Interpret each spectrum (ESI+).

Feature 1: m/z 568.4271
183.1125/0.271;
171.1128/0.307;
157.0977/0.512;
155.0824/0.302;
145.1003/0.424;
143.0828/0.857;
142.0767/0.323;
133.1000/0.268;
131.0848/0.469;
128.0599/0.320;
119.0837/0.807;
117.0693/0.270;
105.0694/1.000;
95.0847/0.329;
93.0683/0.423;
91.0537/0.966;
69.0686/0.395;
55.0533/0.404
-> Low-mass fragments fit 69.0686 C5H9+, 55.0533 C4H7+. Eluted at 194 s.

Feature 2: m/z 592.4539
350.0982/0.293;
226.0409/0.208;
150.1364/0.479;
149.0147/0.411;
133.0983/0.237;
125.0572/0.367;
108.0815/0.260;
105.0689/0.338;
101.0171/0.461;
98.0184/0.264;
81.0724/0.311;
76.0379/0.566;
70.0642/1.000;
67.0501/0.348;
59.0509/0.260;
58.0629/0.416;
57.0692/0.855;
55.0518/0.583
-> Low-mass fragments fit 108.0815 C7H10N+, 76.0379 C2H6NO2+, 70.0642 C4H8N+, 57.0692 C4H9+. Possible markers: 70.0642 (proline immonium). Eluted at 196 s.

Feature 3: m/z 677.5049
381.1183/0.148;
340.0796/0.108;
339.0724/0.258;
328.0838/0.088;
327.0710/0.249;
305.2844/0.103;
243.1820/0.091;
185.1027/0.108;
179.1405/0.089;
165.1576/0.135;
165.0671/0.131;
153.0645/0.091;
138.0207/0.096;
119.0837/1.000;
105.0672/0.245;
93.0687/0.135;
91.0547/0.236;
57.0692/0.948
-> Low-mass fragments fit 91.0547 C7H7+, 57.0692 C4H9+. Possible markers: 91.0547 (benzyl or tropylium). Eluted at 204 s.

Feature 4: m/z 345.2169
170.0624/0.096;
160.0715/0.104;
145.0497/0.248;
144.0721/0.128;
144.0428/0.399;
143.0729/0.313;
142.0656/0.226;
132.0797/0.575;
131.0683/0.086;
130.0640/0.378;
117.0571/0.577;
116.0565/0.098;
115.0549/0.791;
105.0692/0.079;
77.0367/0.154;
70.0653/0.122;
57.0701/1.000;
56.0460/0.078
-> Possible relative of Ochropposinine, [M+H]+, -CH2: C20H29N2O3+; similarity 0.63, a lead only. Low-mass fragments fit 70.0653 C4H8N+, 57.0701 C4H9+. Eluted at 138 s.

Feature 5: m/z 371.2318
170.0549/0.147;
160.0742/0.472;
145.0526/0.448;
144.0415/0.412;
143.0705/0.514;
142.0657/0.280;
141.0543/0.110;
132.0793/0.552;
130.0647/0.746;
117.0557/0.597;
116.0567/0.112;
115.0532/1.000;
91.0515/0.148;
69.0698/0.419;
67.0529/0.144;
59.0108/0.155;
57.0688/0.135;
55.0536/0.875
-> Ranked ion formulas (unconfirmed): C22H31N2O3+ 0.42. Low-mass fragments fit 69.0698 C5H9+, 57.0688 C4H9+, 55.0536 C4H7+. Eluted at 147 s.

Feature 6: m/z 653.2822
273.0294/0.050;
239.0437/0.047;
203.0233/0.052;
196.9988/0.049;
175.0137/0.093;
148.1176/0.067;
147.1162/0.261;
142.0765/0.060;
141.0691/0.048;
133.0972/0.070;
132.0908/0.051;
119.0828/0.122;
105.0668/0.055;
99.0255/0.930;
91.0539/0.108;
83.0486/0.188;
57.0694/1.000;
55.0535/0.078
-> Low-mass fragments fit 57.0694 C4H9+, 55.0535 C4H7+. Eluted at 181 s.

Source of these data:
Species: Antarctic bacteria
Instrument: Agilent QTOF
Study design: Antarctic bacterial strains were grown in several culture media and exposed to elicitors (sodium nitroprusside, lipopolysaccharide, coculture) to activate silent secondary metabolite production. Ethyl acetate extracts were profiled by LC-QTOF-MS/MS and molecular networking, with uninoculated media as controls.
Run details: medium: IMA; treatment: lipopolysaccharide (LPS)
Study: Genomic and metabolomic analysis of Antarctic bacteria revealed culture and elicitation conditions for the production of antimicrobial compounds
